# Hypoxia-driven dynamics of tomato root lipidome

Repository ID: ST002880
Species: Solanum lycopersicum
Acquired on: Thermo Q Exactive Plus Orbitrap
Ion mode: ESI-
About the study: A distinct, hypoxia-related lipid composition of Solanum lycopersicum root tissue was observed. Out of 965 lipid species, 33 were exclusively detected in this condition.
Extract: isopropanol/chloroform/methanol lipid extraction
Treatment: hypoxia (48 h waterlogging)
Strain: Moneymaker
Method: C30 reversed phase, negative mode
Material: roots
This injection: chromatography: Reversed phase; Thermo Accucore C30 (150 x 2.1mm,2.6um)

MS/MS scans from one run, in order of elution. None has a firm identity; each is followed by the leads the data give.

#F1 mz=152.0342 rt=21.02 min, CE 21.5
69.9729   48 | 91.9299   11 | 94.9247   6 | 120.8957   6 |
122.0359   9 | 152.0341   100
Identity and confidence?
Likely inorganic or metal-containing ion. A better scan would help confirm this. Estimated probability 0.78.

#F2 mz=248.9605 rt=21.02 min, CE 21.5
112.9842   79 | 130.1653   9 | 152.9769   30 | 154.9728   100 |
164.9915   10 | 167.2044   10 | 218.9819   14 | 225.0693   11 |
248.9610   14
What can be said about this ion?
Likely inorganic or metal-containing ion. Estimated probability 0.80.

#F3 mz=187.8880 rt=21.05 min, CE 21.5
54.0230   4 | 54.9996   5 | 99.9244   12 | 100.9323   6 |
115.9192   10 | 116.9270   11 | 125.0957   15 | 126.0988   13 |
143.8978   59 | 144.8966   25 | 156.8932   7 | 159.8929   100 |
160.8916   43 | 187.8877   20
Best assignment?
Likely inorganic or metal-containing ion. Estimated probability 0.80.
